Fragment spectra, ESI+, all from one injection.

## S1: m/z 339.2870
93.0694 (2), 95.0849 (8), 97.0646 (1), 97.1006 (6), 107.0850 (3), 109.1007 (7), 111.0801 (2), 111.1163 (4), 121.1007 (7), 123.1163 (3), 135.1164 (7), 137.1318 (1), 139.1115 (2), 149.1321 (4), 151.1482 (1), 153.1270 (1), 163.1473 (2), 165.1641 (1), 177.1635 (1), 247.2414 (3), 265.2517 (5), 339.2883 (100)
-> Ion C21H39O3+, likely [M+H-H2O]+ of C21H40O4; structure open. RT 2619 s.
Peak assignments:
- 339.2883 = C21H39O3+ precursor
- 265.2517 = C18H33O+ (C3H6O2 lost)
- 247.2414 = C18H31+ (C3H8O3 lost)
- 177.1635 = C13H21+
- 165.1641 = C12H21+
- 163.1473 = C12H19+
- 153.1270 = C10H17O+
- 151.1482 = C11H19+
- 149.1321 = C11H17+
- 139.1115 = C9H15O+
- 137.1318 = C10H17+
- 135.1164 = C10H15+
- 123.1163 = C9H15+
- 121.1007 = C9H13+
- 111.1163 = C8H15+
- 111.0801 = C7H11O+
- 109.1007 = C8H13+
- 107.0850 = C8H11+
- 97.1006 = C7H13+
- 97.0646 = C6H9O+
- 95.0849 = C7H11+
- 93.0694 = C7H9+

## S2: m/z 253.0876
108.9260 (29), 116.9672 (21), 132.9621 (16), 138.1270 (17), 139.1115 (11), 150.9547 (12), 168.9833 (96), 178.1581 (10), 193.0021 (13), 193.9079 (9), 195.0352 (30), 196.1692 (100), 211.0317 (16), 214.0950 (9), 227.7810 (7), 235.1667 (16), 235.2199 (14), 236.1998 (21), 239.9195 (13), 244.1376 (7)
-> By mass alone: 139.1115 C9H15O+. RT 2632 s.

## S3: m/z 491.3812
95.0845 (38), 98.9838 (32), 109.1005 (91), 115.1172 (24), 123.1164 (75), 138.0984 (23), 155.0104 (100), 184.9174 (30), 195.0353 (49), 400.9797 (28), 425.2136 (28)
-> Tentative composition C29H51N2O4+. A better scan would help confirm this. RT 2642 s.

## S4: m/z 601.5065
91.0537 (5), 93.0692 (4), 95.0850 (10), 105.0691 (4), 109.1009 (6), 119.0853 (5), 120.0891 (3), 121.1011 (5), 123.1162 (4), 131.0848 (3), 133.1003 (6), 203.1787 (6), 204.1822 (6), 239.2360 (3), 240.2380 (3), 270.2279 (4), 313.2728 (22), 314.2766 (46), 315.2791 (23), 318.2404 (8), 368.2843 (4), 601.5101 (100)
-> By mass alone: 133.1003 C10H13+, 131.0848 C10H11+, 123.1162 C9H15+, 121.1011 C9H13+, 119.0853 C9H11+, 109.1009 C8H13+, 105.0691 C8H9+, 95.0850 C7H11+, 93.0692 C7H9+, 91.0537 C7H7+. RT 2649 s.

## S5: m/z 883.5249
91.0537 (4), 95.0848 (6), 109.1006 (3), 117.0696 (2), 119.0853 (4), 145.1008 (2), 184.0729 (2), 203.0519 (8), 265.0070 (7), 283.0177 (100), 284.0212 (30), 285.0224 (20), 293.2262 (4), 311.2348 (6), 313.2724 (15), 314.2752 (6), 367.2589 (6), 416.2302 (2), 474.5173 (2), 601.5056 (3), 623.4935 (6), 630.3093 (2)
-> A weak lead: PI 36:3, C45H81O13P, [M+Na]+. RT 2657 s.
Peak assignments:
- 313.2724 = C19H37O3+
- 283.0177 = C6H13NaO9P+
- 265.0070 = C6H11NaO8P+
- 203.0519 = C6H12NaO6+
- 95.0848 = C7H11+
- 91.0537 = C7H7+

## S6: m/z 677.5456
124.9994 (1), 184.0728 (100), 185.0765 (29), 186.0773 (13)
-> Reads as inorganic or metal-containing ion. A better scan would help confirm this. RT 2674 s.

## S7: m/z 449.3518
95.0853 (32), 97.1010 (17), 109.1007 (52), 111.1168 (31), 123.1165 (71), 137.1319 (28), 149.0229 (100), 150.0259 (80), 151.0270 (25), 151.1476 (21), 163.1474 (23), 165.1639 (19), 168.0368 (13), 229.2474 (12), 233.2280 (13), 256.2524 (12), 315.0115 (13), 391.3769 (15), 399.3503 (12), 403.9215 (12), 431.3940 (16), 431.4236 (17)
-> By mass alone: 165.1639 C12H21+, 163.1474 C12H19+, 151.1476 C11H19+, 137.1319 C10H17+, 123.1165 C9H15+, 111.1168 C8H15+, 109.1007 C8H13+, 97.1010 C7H13+, 95.0853 C7H11+. RT 2679 s.

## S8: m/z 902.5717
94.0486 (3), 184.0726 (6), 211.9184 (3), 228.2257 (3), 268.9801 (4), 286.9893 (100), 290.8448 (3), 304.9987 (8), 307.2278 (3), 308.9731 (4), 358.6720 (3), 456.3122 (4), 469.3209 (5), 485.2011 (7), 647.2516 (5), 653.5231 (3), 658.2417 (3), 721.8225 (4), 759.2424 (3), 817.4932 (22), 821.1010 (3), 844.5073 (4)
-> A weak lead: PI 38:5, C47H81O13P, [M+NH4]+. This ion alone may not settle the call. RT 2691 s.
Peak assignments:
- 184.0726 = C5H15NO4P+

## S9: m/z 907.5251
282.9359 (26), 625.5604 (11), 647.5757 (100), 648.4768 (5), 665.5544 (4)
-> Ion C47H81NaO13P+, likely [M+Na]+ of C47H81O13P; structure open. A better scan would help confirm this. RT 2708 s.
Peak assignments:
- 647.5757 = C45H75O2+

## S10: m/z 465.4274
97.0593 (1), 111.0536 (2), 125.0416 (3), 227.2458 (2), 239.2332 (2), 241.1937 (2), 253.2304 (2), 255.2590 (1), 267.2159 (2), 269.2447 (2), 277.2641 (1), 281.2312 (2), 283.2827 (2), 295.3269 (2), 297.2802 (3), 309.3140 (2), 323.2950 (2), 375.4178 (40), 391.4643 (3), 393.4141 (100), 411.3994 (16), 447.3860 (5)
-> Tentative composition C30H57O3+. This ion alone may not settle the call. Some main peaks are unassigned, so the spectrum may be mixed. RT 2713 s.

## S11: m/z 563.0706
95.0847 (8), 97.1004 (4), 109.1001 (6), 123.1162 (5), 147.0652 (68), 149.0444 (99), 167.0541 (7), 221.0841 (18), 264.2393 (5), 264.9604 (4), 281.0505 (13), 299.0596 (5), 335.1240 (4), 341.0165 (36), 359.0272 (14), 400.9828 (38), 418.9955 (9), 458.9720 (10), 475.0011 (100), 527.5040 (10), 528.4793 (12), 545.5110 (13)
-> Reads as siloxane background ion. RT 2714 s.

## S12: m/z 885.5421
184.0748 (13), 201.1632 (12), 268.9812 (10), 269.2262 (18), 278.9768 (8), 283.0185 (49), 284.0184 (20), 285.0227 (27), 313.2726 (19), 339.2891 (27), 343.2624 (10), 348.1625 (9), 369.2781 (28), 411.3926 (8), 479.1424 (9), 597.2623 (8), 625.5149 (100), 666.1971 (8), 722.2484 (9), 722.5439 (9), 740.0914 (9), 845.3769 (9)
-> Ion C47H82O13P+, likely [M+H]+ of C47H81O13P; structure open. RT 2725 s.
Peak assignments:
- 625.5149 = C34H74O7P+
- 369.2781 = C25H37O2+
- 343.2624 = C23H35O2+
- 339.2891 = C21H39O3+
- 313.2726 = C19H37O3+
- 285.0227 = C11H9O9+
- 269.2262 = C20H29+
- 201.1632 = C15H21+

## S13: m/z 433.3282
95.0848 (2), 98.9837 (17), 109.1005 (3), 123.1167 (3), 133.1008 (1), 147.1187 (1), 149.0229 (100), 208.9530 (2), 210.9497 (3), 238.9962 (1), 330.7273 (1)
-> Tentative composition C27H45O4+. RT 2737 s.
Peak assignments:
- 149.0229 = C8H5O3+
Chance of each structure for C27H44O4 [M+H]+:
- 2-O-decyl 1-O-nonyl benzene-1,2-dicarboxylate, CCCCCCCCCCOC(=O)c1ccccc1C(=O)OCCCCCCCCC: 0.16
- none of these: 0.84

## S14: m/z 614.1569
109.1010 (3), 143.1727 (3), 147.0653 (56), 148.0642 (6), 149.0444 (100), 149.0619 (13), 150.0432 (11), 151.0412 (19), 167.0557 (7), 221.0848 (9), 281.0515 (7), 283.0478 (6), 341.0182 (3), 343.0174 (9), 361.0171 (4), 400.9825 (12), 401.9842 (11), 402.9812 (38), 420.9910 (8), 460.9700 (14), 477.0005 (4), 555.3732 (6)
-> Reads as siloxane background ion. RT 2739 s.

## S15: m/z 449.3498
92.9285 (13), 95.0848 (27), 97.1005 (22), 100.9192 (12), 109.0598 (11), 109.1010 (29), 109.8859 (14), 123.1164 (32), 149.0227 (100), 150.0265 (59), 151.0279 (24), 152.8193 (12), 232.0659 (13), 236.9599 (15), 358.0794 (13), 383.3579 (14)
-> By mass alone: 123.1164 C9H15+, 109.1010 C8H13+, 97.1005 C7H13+, 95.0848 C7H11+. RT 2743 s.

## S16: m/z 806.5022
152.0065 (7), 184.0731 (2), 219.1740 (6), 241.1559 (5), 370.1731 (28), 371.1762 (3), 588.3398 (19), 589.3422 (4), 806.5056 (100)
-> [M+Na]+ of C48H69N3O6; a weak lead is CC(C)Cc1cc(Cn2c(=O)n(Cc3cc(CC(C)C)c(O)c(C(C)(C)C)c3)c(=O)n(Cc3cc(CC(C)C)c(O)c(C(C)(C)C)c3)c2=O)cc(C(C)(C)C)c1O or something close to it. RT 2745 s.
Peak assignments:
- 806.5056 = C48H69N3NaO6+ precursor
- 370.1731 = C18H25N3NaO4+
- 241.1559 = C15H22NaO+
- 219.1740 = C15H23O+
- 184.0731 = C10H11NNaO+
- 152.0065 = C3H3N3NaO3+
Chance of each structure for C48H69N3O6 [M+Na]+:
- Irganox 3114, CC(C)(C)c1cc(Cn2c(=O)n(Cc3cc(C(C)(C)C)c(O)c(C(C)(C)C)c3)c(=O)n(Cc3cc(C(C)(C)C)c(O)c(C(C)(C)C)c3)c2=O)cc(C(C)(C)C)c1O: 0.30
- CC(C)Cc1cc(Cn2c(=O)n(Cc3cc(CC(C)C)c(O)c(C(C)(C)C)c3)c(=O)n(Cc3cc(CC(C)C)c(O)c(C(C)(C)C)c3)c2=O)cc(C(C)(C)C)c1O: 0.03
- none of these: 0.67

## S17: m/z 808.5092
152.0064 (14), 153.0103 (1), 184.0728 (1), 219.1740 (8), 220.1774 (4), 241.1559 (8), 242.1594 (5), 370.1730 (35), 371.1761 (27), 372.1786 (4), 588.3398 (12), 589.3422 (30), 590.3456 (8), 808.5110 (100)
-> Tentative composition C48H69N3NaO6+. The selected precursor is its M+2 isotope peak. RT 2756 s.

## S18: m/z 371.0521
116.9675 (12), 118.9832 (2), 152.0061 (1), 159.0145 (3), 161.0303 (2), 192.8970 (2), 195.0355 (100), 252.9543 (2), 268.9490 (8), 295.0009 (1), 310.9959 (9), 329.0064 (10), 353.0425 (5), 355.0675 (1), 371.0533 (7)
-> Reads as metal adduct ion. RT 2773 s.

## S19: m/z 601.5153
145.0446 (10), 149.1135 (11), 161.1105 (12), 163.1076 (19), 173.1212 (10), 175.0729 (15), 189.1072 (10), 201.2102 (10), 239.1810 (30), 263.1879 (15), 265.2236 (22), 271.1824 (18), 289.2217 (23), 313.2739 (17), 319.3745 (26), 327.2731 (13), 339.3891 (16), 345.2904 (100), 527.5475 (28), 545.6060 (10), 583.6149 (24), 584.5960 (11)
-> Composition C39H69O4+; not identified further. A better scan would help confirm this. RT 2794 s.

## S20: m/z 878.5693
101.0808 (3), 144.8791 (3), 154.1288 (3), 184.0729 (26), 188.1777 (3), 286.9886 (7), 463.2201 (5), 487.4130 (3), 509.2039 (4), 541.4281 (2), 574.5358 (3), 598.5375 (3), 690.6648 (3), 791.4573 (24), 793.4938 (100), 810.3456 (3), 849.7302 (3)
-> Tentative composition C45H85NO13P+. This ion alone may not settle the call. RT 2805 s.

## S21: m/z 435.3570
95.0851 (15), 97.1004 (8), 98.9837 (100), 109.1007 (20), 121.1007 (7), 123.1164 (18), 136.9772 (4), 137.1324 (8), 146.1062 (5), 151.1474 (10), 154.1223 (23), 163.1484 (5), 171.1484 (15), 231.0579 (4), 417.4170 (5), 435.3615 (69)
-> By mass alone: 154.1223 C9H16NO+, 151.1474 C11H19+, 137.1324 C10H17+, 123.1164 C9H15+, 121.1007 C9H13+, 109.1007 C8H13+, 97.1004 C7H13+, 95.0851 C7H11+. RT 2831 s.

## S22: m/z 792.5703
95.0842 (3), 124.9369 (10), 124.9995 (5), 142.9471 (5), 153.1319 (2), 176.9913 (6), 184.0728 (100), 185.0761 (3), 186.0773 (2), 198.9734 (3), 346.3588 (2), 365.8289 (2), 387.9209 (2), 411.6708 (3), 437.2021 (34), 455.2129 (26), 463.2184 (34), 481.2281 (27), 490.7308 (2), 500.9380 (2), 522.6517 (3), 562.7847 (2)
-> Ion C42H83NO10P+, likely [M+H]+ of C42H82NO10P; structure open. Some main peaks are unassigned, so the spectrum may be mixed. RT 2839 s.

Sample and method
Species: Homo sapiens
MS platform: LTQ Orbitrap Velos
Run details: method: lipidomics, positive mode; time: 7 hours; treatment: mock infection; material: Calu-3 2B4 cells
Study: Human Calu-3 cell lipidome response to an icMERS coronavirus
